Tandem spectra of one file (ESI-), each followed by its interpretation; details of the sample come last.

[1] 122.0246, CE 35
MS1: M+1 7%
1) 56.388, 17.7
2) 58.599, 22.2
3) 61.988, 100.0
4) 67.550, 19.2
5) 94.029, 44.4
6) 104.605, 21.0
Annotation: Tentative composition C6H4NO2-. Some main peaks are unassigned, so the spectrum may be mixed. Retention 429 s.

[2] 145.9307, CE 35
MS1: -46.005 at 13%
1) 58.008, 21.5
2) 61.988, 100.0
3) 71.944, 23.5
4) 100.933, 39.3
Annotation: Reads as inorganic or metal-containing ion. Retention 429 s.

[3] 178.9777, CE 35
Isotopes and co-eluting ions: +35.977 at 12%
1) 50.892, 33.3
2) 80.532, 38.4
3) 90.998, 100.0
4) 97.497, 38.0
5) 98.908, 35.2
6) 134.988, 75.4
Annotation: Reads as inorganic or metal-containing ion. This scan alone may not settle the call. Retention 429 s.

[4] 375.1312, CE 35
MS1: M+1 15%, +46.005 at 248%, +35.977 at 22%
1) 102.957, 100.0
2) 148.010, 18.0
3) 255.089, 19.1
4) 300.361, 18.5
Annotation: Tentative composition C17H19N4O6-. Some main peaks are unassigned, so the spectrum may be mixed. Retention 431 s.

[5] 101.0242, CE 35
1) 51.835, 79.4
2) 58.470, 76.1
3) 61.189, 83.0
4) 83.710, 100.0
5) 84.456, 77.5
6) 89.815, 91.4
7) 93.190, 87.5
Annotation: The ion is C4H5O3-. This scan alone may not settle the call. Some main peaks are unassigned, so the spectrum may be mixed. The spectrum may be mixed. Retention 431 s.

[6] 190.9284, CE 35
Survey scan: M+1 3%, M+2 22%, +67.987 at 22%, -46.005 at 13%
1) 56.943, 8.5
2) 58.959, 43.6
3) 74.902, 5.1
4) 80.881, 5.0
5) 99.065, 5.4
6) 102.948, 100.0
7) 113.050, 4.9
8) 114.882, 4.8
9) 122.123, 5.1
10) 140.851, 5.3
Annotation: Reads as inorganic or metal-containing ion. Retention 432 s.

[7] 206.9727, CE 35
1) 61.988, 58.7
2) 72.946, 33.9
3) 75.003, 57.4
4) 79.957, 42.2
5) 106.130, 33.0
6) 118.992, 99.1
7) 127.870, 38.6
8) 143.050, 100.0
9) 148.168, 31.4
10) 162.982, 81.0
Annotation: Reads as inorganic or metal-containing ion. This scan alone may not settle the call. The spectrum may be mixed. Retention 433 s.

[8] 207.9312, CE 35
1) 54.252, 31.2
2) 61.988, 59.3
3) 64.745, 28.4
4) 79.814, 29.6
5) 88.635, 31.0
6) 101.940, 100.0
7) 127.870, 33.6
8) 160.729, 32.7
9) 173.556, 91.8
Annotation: Reads as inorganic or metal-containing ion. This scan alone may not settle the call. The spectrum may be mixed. Retention 433 s.

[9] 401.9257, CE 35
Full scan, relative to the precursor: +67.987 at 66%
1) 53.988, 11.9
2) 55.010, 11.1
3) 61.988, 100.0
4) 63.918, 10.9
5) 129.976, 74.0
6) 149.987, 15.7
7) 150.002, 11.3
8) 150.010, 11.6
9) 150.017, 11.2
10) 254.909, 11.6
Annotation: Probably not a sample metabolite as such: salt cluster ion, C5H5NO13Na5-. Retention 433 s.

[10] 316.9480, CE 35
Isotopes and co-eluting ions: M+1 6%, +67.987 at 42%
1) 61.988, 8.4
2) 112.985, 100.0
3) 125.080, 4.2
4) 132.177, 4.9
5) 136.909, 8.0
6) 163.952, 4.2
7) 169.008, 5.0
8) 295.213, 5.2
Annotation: Reads as inorganic or metal-containing ion. Retention 434 s.

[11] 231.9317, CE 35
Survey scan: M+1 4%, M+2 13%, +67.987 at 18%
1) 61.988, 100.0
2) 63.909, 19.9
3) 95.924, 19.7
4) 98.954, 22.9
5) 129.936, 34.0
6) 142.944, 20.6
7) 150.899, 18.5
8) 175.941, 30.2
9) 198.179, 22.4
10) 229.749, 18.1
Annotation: Reads as inorganic or metal-containing ion. Retention 434 s.

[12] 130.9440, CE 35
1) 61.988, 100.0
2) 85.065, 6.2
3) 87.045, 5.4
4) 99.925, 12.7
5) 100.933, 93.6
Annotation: Reads as inorganic or metal-containing ion. The spectrum may be mixed. Retention 434 s.

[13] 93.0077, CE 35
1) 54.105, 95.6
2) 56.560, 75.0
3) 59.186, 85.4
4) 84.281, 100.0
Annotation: Reads as inorganic or metal-containing ion. This scan alone may not settle the call. Retention 434 s.

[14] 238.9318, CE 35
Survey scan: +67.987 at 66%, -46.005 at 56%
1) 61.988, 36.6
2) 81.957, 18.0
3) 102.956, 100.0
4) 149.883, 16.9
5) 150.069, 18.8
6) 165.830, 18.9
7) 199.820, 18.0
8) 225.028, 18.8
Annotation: Reads as inorganic or metal-containing ion. Retention 435 s.

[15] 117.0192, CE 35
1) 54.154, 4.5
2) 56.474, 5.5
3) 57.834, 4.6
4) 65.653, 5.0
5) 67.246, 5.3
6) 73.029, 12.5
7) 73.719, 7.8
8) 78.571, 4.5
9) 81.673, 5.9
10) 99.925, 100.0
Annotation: The ion is C4H5O4-. Some main peaks are unassigned, so the spectrum may be mixed. The spectrum may be mixed. Retention 435 s.

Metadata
Sample origin: Vibrio cholerae
Acquired on: Thermo Fusion Orbitrap
Study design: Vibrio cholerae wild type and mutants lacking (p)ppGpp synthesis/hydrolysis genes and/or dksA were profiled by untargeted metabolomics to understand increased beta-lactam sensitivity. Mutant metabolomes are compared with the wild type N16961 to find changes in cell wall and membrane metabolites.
Strain: N16961 background
Material: bacterial cells
Method: rp neg
Sample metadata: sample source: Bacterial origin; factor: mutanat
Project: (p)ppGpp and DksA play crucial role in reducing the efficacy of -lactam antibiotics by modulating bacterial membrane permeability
